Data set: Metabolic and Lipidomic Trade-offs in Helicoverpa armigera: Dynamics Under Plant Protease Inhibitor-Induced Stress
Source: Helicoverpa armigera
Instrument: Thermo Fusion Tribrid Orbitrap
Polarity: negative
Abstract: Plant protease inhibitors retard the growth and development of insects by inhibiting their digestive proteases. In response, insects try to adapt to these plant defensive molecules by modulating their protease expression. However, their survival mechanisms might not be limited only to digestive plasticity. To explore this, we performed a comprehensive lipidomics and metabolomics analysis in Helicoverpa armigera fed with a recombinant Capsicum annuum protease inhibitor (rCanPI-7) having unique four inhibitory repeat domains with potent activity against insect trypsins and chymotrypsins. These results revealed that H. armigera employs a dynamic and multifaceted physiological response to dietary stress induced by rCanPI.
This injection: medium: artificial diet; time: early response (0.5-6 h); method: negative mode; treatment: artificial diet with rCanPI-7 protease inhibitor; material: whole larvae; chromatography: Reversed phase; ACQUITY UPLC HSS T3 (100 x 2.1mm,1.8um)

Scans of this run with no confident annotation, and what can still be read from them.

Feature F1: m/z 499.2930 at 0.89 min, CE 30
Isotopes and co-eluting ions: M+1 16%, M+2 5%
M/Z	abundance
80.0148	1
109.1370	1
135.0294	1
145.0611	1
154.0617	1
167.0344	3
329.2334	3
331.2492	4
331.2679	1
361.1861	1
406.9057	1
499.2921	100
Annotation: Best ion formula, uncertain: C26H44NO6S-. What was isolated is the M+1 isotope of that ion. Estimated probability 0.72.

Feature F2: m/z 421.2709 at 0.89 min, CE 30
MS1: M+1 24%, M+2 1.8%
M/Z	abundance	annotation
89.0239	4	C3H5O3-
109.0404	7	C5H5N2O-
125.0716	5	C6H9N2O-
127.0511	100	C5H7N2O2-
128.0348	14	C5H6NO3-
145.0616	83	C5H9N2O3-
154.0618	6
231.2106	5	C17H27-
243.0887	5
255.0880	12
289.2276	5	C18H29N2O-
301.2279	4	C19H29N2O-
315.2438	6	C20H31N2O-
341.2589	10	C20H34N2NaO- (loss of CH4O4)
359.2700	9
403.2597	10	C21H36N2NaO4- (loss of H2O)
421.2704	75	C21H38N2NaO5- precursor
Annotation: Likely formula C21H40N2O5 ([M+Na-2H]-, ion C21H38N2NaO5-). Another ion of the same compound would help confirm this. Estimated probability 0.78.

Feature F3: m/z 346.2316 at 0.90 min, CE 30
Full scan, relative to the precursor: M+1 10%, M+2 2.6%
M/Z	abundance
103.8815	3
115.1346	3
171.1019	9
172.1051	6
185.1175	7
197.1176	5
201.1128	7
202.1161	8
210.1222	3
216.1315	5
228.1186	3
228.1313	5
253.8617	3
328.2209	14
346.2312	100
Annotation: Ion formula C18H33O6-; adduct and structure open. What was isolated is the M+1 isotope of that ion.

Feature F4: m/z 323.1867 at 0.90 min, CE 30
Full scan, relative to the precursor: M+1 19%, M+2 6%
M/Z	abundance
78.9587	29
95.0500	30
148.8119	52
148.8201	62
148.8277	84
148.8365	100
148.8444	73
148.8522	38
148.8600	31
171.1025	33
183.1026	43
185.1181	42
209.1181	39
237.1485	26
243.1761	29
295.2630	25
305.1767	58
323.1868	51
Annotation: Best ion formula, uncertain: C18H27O5-. Much of the strong signal is not assigned to this ion.

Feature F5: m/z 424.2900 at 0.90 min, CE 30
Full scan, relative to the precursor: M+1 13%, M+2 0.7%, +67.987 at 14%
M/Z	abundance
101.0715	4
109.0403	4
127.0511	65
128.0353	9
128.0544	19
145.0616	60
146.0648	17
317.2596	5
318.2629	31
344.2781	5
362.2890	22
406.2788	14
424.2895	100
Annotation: Likely formula C23H40N2O5 ([M-H]-, ion C23H39N2O5-). What was isolated is the M+1 isotope of that ion. Estimated probability 0.91.

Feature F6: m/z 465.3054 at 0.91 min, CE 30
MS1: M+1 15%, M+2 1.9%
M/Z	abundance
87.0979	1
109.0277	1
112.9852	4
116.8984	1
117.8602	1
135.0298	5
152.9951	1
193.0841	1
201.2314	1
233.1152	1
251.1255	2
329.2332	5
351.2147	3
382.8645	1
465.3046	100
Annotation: Best ion formula, uncertain: C26H42NO6-. What was isolated is the M+1 isotope of that ion.

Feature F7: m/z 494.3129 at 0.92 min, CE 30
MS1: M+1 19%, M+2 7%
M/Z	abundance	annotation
104.0350	11	C3H6NO3-
152.9950	8
154.0618	12
297.2355	6
311.7135	6
464.3011	24	C26H42NO6- (loss of CH2O)
494.3135	100	C27H44NO7- precursor
Annotation: [M-H]- of C27H45NO7; probably Ser-CA, CC(CCC(=O)NC(CO)C(=O)O)C1CCC2C3C(O)CC4CC(O)CCC4(C)C3CC(O)C12C or a near isomer. Class: Steroids and steroid derivatives. Estimated probability 0.76.

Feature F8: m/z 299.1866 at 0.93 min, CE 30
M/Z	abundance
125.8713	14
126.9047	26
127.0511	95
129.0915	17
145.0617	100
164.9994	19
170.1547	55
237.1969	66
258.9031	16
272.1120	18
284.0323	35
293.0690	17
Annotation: Ion formula C16H27O5-; adduct and structure open. A better scan would help confirm this. Much of the strong signal is not assigned to this ion. The spectrum may be mixed.
